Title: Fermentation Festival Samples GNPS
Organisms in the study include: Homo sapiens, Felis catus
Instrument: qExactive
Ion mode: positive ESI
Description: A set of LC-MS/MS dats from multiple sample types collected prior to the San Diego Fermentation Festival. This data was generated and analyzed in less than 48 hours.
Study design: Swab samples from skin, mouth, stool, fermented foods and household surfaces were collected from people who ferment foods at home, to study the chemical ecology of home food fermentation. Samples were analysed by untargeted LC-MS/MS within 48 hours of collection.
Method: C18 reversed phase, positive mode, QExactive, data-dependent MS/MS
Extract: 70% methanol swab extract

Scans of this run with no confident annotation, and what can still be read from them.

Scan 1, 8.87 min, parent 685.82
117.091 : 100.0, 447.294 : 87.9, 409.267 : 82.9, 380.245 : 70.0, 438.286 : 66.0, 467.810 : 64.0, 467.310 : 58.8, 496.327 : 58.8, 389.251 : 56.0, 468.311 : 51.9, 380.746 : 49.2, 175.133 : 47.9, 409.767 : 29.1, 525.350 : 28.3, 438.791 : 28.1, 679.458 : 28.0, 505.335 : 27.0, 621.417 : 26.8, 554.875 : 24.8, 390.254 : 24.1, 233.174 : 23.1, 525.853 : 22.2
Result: Small ions: 117.091 C6H13O2+.

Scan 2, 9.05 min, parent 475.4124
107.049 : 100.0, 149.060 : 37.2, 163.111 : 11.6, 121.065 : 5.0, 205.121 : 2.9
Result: Small ions: 107.049 C7H7O+.

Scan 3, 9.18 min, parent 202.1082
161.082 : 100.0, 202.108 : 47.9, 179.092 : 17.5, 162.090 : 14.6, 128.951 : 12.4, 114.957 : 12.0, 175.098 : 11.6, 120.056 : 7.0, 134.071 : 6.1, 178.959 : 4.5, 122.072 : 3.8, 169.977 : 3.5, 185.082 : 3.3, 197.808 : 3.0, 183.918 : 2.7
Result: Small ions: 161.082 C8H9N4+, 134.071 C7H8N3+. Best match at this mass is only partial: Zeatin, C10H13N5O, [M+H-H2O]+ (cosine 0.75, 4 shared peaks).

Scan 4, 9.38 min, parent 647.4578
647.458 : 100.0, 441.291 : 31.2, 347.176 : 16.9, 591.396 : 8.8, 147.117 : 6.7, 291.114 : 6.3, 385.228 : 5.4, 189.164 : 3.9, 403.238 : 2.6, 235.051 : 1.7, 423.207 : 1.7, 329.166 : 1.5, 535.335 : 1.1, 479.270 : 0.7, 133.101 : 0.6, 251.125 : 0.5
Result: Small ions: 147.117 C11H15+. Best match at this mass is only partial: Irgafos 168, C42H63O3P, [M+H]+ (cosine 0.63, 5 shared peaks).

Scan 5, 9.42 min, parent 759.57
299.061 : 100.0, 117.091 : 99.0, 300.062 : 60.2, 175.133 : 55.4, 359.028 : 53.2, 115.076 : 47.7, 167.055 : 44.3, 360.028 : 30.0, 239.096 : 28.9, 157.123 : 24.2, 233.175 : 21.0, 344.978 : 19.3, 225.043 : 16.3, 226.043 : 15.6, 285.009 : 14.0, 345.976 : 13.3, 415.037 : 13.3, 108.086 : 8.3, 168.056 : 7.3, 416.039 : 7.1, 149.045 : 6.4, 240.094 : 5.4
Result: Likely siloxane background ion.

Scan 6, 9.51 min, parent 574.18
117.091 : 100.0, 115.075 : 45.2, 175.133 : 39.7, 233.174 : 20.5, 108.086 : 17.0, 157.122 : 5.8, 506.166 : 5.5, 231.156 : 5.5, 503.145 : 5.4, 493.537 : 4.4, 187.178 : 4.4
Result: Small ions: 157.122 C9H17O2+, 117.091 C6H13O2+, 115.075 C6H11O2+.

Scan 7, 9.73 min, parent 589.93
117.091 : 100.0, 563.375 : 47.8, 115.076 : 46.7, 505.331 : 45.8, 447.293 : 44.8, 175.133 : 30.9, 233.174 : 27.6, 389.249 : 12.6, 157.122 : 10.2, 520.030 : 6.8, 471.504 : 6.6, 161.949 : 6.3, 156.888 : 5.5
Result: Small ions: 117.091 C6H13O2+, 115.076 C6H11O2+.

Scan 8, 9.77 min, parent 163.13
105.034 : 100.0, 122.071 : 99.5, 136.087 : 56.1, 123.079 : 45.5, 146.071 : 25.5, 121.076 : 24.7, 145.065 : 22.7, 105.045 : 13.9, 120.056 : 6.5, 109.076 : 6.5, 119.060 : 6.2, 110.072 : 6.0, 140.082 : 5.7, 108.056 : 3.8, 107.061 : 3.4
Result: Not annotated.

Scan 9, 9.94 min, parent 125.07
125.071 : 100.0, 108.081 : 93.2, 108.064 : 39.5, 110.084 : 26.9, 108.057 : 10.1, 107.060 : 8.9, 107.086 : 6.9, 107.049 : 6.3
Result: Small ions: 107.060 C6H7N2+.

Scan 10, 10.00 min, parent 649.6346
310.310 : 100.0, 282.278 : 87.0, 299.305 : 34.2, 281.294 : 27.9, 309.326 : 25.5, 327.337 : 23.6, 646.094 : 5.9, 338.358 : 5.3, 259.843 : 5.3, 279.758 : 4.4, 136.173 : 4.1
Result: No annotation.

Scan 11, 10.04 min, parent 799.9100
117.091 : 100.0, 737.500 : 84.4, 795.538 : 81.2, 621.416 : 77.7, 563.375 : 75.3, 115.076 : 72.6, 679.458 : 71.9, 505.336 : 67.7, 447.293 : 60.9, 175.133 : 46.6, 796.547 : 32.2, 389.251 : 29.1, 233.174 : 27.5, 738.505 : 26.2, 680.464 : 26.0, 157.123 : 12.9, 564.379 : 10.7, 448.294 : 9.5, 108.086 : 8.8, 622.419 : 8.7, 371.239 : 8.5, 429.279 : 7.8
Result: Small ions: 157.123 C9H17O2+, 117.091 C6H13O2+, 115.076 C6H11O2+.

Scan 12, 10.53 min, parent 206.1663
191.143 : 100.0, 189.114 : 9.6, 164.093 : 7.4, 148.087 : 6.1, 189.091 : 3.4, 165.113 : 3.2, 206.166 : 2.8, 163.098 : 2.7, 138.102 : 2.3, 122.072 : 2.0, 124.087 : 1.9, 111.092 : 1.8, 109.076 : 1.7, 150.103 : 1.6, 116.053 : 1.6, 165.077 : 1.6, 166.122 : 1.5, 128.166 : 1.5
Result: Small ions: 148.087 C8H10N3+.

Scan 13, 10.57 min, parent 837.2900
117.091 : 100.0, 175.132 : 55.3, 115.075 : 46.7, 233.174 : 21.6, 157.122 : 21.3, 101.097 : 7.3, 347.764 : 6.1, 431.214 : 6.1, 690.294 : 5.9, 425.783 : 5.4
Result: Small ions: 157.122 C9H17O2+, 117.091 C6H13O2+, 115.075 C6H11O2+, 101.097 C6H13O+.

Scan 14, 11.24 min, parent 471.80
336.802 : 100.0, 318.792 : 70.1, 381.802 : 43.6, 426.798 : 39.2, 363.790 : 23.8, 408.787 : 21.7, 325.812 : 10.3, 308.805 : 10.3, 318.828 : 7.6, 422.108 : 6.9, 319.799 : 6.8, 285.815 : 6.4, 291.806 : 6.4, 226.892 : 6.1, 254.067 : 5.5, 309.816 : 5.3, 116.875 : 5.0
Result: Likely inorganic or metal-containing ion.

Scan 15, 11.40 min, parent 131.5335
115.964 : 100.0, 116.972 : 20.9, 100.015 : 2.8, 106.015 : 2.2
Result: Likely inorganic or metal-containing ion.

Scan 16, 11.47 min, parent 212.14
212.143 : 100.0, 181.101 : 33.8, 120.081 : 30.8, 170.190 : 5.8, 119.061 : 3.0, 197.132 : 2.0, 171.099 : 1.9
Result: Small ions: 120.081 C8H10N+.

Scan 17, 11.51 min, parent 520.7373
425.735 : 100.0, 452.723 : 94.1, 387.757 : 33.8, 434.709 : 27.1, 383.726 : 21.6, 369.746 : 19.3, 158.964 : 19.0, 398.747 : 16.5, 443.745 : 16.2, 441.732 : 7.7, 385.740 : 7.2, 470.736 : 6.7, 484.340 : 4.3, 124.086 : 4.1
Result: Likely inorganic or metal-containing ion.

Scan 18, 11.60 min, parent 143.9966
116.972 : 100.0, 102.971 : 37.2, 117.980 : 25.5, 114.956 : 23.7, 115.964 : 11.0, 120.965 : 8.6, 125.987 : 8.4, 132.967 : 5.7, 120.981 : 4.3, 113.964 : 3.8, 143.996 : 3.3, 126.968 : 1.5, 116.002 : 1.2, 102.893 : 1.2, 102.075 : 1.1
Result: Likely inorganic or metal-containing ion.

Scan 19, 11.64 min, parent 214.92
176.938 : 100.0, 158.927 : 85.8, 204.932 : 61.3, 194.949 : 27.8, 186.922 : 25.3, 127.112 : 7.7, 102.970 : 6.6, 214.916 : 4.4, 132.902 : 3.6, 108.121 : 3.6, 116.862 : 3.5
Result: Likely inorganic or metal-containing ion.

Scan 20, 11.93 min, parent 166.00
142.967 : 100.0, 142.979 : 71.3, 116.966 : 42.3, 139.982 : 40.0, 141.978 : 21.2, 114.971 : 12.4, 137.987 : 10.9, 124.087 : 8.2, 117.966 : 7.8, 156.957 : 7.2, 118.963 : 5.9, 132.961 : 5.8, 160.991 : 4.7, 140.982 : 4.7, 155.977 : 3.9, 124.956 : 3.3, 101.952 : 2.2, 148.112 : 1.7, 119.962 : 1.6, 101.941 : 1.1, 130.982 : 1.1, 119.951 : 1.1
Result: Likely inorganic or metal-containing ion.
